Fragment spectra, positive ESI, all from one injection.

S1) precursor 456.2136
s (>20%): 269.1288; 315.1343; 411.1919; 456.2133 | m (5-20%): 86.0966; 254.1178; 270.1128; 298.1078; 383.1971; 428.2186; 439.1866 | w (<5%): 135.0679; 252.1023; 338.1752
[M+H]+ of C24H29N3O6; a weak lead is Renieramide, CC(C)CC1NC(=O)C(N)Cc2ccc(O)c(c2)Oc2ccc(cc2)CC(C(=O)O)NC1=O or something close to it. It comes off at 206 s.
Annotated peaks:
- 86.0966 = C5H12N+
- 252.1023 = C16H14NO2+
- 254.1178 = C16H16NO2+
- 269.1288 = C16H17N2O2+
- 270.1128 = C16H16NO3+
- 298.1078 = C17H16NO4+
- 315.1343 = C17H19N2O4+
- 383.1971 = C22H27N2O4+
- 411.1919 = C23H27N2O5+
- 428.2186 = C23H30N3O5+
- 439.1866 = C24H27N2O6+
- 456.2133 = C24H30N3O6+ precursor
Possible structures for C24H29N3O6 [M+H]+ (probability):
- Renieramide, CC(C)CC1NC(=O)C(N)Cc2ccc(O)c(c2)Oc2ccc(cc2)CC(C(=O)O)NC1=O 52%
- other 48%

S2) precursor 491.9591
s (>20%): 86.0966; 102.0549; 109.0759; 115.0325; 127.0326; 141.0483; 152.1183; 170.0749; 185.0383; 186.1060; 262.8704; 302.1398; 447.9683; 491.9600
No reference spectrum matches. Formula: undetermined. Mass differences fit CO2 to 447.9683. By mass alone: 152.1183 C8H14N3+, 109.0759 C6H9N2+, 102.0549 C4H8NO2+, 86.0966 C5H12N+. It comes off at 200 s.

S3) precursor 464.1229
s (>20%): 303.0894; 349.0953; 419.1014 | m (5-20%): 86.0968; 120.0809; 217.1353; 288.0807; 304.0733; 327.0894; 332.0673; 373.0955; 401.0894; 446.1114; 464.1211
C21H23ClN3O7+; most likely C21H22ClN3O7 as [M+H]+. No structure assigned. It comes off at 221 s.
Annotated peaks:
- 86.0968 = C5H12N+
- 120.0809 = C8H10N+
- 303.0894 = C16H16ClN2O2+
- 304.0733 = C16H15ClNO3+
- 327.0894 = C18H16ClN2O2+
- 349.0953 = C17H18ClN2O4+
- 373.0955 = C19H18ClN2O4+
- 401.0894 = C20H18ClN2O5+
- 419.1014 = C20H20ClN2O6+
- 446.1114 = C21H21ClN3O6+
- 464.1211 = C21H23ClN3O7+ precursor
Possible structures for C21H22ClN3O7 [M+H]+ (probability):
- NC1Cc2cc(Cl)c(O)c(c2)Oc2ccc(cc2)CC(C(=O)O)NC(=O)C(CO)NC1=O (in silico) 13%
- other 87%

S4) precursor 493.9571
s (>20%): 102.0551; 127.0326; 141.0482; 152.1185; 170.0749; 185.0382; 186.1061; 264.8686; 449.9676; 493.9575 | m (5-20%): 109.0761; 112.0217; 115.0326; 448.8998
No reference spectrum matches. Formula: undetermined. Mass differences fit CO2 to 449.9676, C2H7N to 448.8998. By mass alone: 152.1185 C8H14N3+, 109.0761 C6H9N2+, 102.0551 C4H8NO2+. It comes off at 200 s.

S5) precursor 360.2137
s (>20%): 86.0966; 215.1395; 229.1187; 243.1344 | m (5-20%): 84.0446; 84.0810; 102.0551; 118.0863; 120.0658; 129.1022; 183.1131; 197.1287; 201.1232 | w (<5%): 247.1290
[M+H]+ of C16H29N3O6; a weak lead is Ile-Glu-Val, CCC(C)C(N)C(=O)NC(CCC(=O)O)C(=O)NC(C(=O)O)C(C)C or something close to it. It comes off at 216 s.
Annotated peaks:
- 84.0446 = C4H6NO+
- 84.0810 = C5H10N+
- 86.0966 = C5H12N+
- 102.0551 = C4H8NO2+
- 118.0863 = C5H12NO2+
- 120.0658 = C4H10NO3+
- 129.1022 = C6H13N2O+
- 183.1131 = C9H15N2O2+
- 197.1287 = C10H17N2O2+
- 201.1232 = C9H17N2O3+
- 215.1395 = C10H19N2O3+
- 229.1187 = C10H17N2O4+
- 243.1344 = C11H19N2O4+
Possible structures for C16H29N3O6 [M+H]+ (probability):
- Ile-Glu-Val, CCC(C)C(N)C(=O)NC(CCC(=O)O)C(=O)NC(C(=O)O)C(C)C 43%
- Leu-Glu-Val, CC(C)CC(N)C(=O)NC(CCC(=O)O)C(=O)NC(C(=O)O)C(C)C 9%
- other 48%

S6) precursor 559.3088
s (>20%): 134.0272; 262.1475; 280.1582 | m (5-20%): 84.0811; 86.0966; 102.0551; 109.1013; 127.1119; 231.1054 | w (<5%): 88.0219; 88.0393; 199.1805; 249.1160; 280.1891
Tentative composition C24H43N6O9+. The call may need more than this one scan. It comes off at 201 s.
Annotated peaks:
- 84.0811 = C5H10N+
- 86.0966 = C5H12N+
- 102.0551 = C4H8NO2+
- 109.1013 = C8H13+
- 127.1119 = C8H15O+
- 199.1805 = C11H23N2O+
- 262.1475 = C18H18N2+•
- 280.1582 = C18H20N2O+•

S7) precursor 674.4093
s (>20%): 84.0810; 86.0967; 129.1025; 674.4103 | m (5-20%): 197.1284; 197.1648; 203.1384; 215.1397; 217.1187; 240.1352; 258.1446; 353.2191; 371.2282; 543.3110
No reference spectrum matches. Formula: undetermined. By mass alone: 129.1025 C6H13N2O+, 86.0967 C5H12N+, 84.0810 C5H10N+. It comes off at 217 s.

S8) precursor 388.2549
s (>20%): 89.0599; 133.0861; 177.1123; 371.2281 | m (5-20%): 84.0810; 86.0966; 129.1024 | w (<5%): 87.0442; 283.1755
Likely Octaethylene glycol, OCCOCCOCCOCCOCCOCCOCCOCCO (C16H34O9, [M+NH4]+). It comes off at 218 s.
Annotated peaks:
- 87.0442 = C4H7O2+
- 89.0599 = C4H9O2+ from *CCOCCO
- 133.0861 = C6H13O3+ from *CCOCCOCCO
- 177.1123 = C8H17O4+ from *CCOCCOCCOCCO
- 283.1755 = C12H27O7+ from *OCCOCCOCCOCCOCCOCCO
- 371.2281 = C16H35O9+
Possible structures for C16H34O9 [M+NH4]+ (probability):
- Octaethylene glycol, OCCOCCOCCOCCOCCOCCOCCOCCO 89%
- other 11%

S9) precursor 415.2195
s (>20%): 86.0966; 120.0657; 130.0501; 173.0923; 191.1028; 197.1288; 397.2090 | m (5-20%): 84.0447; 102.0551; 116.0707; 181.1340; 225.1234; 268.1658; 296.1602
C18H31N4O7+; most likely C18H30N4O7 as [M+H]+. No structure assigned. It comes off at 207 s.
Annotated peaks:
- 84.0447 = C4H6NO+
- 86.0966 = C5H12N+
- 102.0551 = C4H8NO2+
- 116.0707 = C5H10NO2+
- 120.0657 = C4H10NO3+
- 130.0501 = C5H8NO3+
- 173.0923 = C7H13N2O3+
- 181.1340 = C10H17N2O+
- 191.1028 = C7H15N2O4+
- 197.1288 = C10H17N2O2+
- 225.1234 = C11H17N2O3+
- 268.1658 = C13H22N3O3+
- 296.1602 = C14H22N3O4+
- 397.2090 = C18H29N4O6+

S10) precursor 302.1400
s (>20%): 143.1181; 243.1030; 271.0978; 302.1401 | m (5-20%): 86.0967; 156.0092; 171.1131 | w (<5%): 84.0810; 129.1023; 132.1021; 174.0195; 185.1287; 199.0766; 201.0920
C12H25NNaO4S+; most likely C12H25NO4S as [M+Na]+. No structure assigned. Another ion of the same compound would help confirm this. It comes off at 201 s.
Annotated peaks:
- 84.0810 = C5H10N+
- 86.0967 = C5H12N+
- 132.1021 = C6H14NO2+
- 156.0092 = C4H7NNaO2S+
- 174.0195 = C4H9NNaO3S+
- 199.0766 = C8H16NaO2S+
- 201.0920 = C8H18NaO2S+
- 243.1030 = C10H20NaO3S+
- 271.0978 = C11H20NaO4S+
- 302.1401 = C12H25NNaO4S+ precursor

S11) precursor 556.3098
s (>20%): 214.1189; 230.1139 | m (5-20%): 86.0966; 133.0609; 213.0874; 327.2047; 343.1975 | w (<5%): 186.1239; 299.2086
C24H42N7O8+; most likely C24H41N7O8 as [M+H]+. No structure assigned. It comes off at 213 s.
Annotated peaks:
- 86.0966 = C5H12N+
- 133.0609 = C4H9N2O3+
- 186.1239 = C8H16N3O2+
- 213.0874 = C9H13N2O4+
- 214.1189 = C9H16N3O3+
- 230.1139 = C9H16N3O4+
- 299.2086 = C14H27N4O3+
- 343.1975 = C15H27N4O5+

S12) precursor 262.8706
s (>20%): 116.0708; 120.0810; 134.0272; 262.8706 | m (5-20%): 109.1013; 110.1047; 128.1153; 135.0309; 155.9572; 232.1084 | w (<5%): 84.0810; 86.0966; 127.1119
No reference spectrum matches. Formula: undetermined. It comes off at 200 s.

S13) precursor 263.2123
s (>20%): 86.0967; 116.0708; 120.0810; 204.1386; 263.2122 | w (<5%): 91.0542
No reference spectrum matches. Formula: undetermined. Mass differences fit C3H9N to 204.1386. By mass alone: 120.0810 C8H10N+, 91.0542 C7H7+, 86.0967 C5H12N+. It comes off at 210 s.

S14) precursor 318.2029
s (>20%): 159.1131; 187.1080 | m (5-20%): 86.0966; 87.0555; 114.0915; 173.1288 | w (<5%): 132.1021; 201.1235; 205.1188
C14H28N3O5+; most likely C14H27N3O5 as [M+H]+. No structure assigned. Likely class: Carboxylic acids and derivatives. It comes off at 203 s.
Annotated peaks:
- 86.0966 = C5H12N+
- 87.0555 = C3H7N2O+
- 114.0915 = C6H12NO+
- 132.1021 = C6H14NO2+
- 159.1131 = C7H15N2O2+
- 173.1288 = C8H17N2O2+
- 187.1080 = C8H15N2O3+
- 201.1235 = C9H17N2O3+
Possible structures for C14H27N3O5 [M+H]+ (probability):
- Ser-Val-Leu, CC(C)CC(NC(=O)C(NC(=O)C(N)CO)C(C)C)C(=O)O 25%
- Ser-Val-Ile, CCC(C)C(NC(=O)C(NC(=O)C(N)CO)C(C)C)C(=O)O 12%
- other 63%

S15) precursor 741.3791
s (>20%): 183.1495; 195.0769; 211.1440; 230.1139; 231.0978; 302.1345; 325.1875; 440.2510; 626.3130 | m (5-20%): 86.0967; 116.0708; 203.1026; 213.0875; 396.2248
Tentative composition C32H53N8O12+. It comes off at 214 s.
Annotated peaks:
- 86.0967 = C5H12N+
- 116.0708 = C5H10NO2+
- 183.1495 = C10H19N2O+
- 195.0769 = C9H11N2O3+
- 203.1026 = C8H15N2O4+
- 211.1440 = C11H19N2O2+
- 213.0875 = C9H13N2O4+
- 230.1139 = C9H16N3O4+
- 231.0978 = C9H15N2O5+
- 302.1345 = C12H20N3O6+
- 626.3130 = C27H44N7O10+

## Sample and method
Organism listed for the study: Coral
MS platform: Q Exactive
Study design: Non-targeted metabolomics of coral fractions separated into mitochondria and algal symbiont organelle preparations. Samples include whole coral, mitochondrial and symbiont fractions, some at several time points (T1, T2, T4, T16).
Dataset: Coral Organelles
